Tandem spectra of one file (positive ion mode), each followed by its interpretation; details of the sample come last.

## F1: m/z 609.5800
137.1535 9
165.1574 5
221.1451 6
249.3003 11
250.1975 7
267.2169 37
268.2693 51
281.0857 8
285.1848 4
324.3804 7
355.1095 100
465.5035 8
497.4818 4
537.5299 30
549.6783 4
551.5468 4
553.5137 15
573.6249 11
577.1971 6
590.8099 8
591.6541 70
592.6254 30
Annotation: Ion formula probably C39H75O4+. The selected precursor is its M+2 isotope peak. tR 4220 s.

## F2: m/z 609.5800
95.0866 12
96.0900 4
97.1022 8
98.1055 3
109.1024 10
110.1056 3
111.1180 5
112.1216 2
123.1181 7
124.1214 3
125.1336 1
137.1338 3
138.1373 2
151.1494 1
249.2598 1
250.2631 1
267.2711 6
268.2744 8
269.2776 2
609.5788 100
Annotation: Ion formula probably C39H75O4+. The selected precursor is its M+2 isotope peak. Confidence 0.71. tR 4218 s.

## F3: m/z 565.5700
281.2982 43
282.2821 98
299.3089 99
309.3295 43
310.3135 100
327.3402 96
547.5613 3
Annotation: Likely N-[2-(hexadecanoylamino)ethyl]octadecanamide, CCCCCCCCCCCCCCCCCC(=O)NCCNC(=O)CCCCCCCCCCCCCCC or a close isomer (C36H72N2O2, [M+H]+). Likely class: Fatty Acyls. Confidence 0.73. tR 4245 s.
Peaks:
281.2982 C18H37N2+
282.2821 C18H36NO+
299.3089 C18H39N2O+
309.3295 C20H41N2+
310.3135 C20H40NO+
327.3402 C20H43N2O+
Chance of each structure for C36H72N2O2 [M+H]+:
N-[2-(hexadecanoylamino)ethyl]octadecanamide, CCCCCCCCCCCCCCCCCC(=O)NCCNC(=O)CCCCCCCCCCCCCCC (0.73)
other (0.27)

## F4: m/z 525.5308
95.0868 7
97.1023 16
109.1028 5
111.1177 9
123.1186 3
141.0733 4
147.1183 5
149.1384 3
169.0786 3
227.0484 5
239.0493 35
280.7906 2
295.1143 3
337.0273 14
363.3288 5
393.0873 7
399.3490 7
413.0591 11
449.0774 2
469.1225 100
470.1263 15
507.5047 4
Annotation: Fragments with one fitting formula: 111.1177 C8H15+, 109.1028 C8H13+, 97.1023 C7H13+, 95.0868 C7H11+. tR 4226 s.

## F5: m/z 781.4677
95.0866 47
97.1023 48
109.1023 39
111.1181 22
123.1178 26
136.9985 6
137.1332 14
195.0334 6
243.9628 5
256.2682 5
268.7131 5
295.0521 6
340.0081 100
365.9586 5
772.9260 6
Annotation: Fragments with one fitting formula: 123.1178 C9H15+, 111.1181 C8H15+, 109.1023 C8H13+, 97.1023 C7H13+, 95.0866 C7H11+. tR 4229 s.

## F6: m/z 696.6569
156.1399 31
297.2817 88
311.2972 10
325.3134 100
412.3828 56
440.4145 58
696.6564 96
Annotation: Ion formula probably C43H86NO5+. Confidence 0.79. tR 4242 s.
Peaks:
156.1399 C9H18NO+
297.2817 C19H37O2+
311.2972 C20H39O2+
325.3134 C21H41O2+
412.3828 C25H50NO3+
440.4145 C27H54NO3+
696.6564 precursor

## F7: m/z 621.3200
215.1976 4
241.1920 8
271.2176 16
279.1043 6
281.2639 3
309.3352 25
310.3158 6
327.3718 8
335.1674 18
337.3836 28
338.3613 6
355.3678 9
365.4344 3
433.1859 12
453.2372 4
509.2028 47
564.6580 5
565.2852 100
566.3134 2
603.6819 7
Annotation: Ion formula probably C33H51O7P2+. A better scan would help confirm this. tR 4202 s.

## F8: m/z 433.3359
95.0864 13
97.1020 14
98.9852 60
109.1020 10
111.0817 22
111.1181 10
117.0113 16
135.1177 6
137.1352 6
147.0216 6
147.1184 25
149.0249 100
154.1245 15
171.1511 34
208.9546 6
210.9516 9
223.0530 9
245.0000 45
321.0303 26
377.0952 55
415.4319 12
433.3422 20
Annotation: Fragments with one fitting formula: 147.1184 C11H15+, 135.1177 C10H15+, 111.1181 C8H15+, 109.1020 C8H13+, 97.1020 C7H13+, 95.0864 C7H11+. tR 4206 s.

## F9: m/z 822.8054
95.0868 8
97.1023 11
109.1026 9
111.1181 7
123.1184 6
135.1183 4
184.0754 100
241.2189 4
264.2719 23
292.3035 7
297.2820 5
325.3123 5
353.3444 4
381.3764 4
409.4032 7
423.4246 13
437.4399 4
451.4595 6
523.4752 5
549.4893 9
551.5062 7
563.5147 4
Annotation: Fragments with one fitting formula: 123.1184 C9H15+, 111.1181 C8H15+, 109.1026 C8H13+, 97.1023 C7H13+, 95.0868 C7H11+. tR 4212 s.

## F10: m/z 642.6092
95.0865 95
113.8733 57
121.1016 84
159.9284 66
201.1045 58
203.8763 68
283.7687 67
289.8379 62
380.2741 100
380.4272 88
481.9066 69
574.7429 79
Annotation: Composition C39H80NO5+; not identified further. tR 4200 s.

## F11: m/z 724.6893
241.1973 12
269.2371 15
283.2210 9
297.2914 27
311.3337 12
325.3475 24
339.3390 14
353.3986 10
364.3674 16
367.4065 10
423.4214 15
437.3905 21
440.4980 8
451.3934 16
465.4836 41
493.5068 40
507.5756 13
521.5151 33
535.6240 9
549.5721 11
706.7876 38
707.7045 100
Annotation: Ion formula probably C45H90NO5+. A better scan would help confirm this. tR 4236 s.

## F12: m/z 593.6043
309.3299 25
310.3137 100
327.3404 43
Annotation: Likely CCCCCCCCCCCCCCCCCC(=O)NCCNC(=O)CCCCCCCCCCCCCCCCC or a close isomer (C38H76N2O2, [M+H]+). Likely class: Fatty Acyls. Confidence 0.75. tR 4259 s.
Peaks:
309.3299 C20H41N2+
310.3137 C20H40NO+
327.3404 C20H43N2O+
Chance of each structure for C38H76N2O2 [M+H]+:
CCCCCCCCCCCCCCCCCC(=O)NCCNC(=O)CCCCCCCCCCCCCCCCC (0.75)
other (0.25)

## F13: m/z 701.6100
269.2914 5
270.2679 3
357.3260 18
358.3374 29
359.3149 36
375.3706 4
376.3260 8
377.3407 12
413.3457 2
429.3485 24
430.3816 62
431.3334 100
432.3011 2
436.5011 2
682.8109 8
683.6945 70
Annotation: Ion formula probably C43H82NaO5+. Another ion of the same compound would help confirm this. Some main peaks are unassigned, so the spectrum may be mixed. tR 4234 s.

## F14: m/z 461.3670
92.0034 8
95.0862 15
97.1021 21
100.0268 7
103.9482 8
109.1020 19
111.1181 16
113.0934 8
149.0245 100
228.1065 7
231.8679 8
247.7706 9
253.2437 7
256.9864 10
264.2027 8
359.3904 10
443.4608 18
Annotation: Ion formula probably C29H49O4+. Confidence 0.77. tR 4223 s.
Peaks:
95.0862 C7H11+
97.1021 C7H13+
109.1020 C8H13+
111.1181 C8H15+
149.0245 C8H5O3+
Chance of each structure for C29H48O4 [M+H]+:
1-O-decyl 2-O-undecyl benzene-1,2-dicarboxylate, CCCCCCCCCCCOC(=O)c1ccccc1C(=O)OCCCCCCCCCC (0.24)
1-O-decyl 2-O-(9-methyldecyl) benzene-1,2-dicarboxylate, CCCCCCCCCCOC(=O)c1ccccc1C(=O)OCCCCCCCCC(C)C (0.08)
2-O-(8-methylnonyl) 1-O-undecyl benzene-1,2-dicarboxylate, CCCCCCCCCCCOC(=O)c1ccccc1C(=O)OCCCCCCCC(C)C (0.05)
CCCCCCCCCCCCCCOC(=O)c1ccccc1C(=O)OC(C)CCC(C)C (0.03)
other (0.60)

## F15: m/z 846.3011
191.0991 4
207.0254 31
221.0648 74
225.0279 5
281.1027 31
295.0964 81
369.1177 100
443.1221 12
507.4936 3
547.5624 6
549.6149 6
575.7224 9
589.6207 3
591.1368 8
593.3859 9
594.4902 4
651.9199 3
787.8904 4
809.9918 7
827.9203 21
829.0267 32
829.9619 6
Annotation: Reads as siloxane background ion. A better scan would help confirm this. Confidence 0.93. tR 4248 s.

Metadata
Organism: Mus musculus
MS platform: LTQ Orbitrap Velos
Preparation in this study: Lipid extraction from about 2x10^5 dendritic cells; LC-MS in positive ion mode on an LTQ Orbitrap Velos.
Sample metadata: time: 4 h; method: lipidomics, positive mode, LTQ Orbitrap Velos; material: dendritic cells; treatment: mock inoculum
Dataset: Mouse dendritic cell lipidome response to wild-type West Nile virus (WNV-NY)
Tags: omics, proteomics, West Nile virus
Accession: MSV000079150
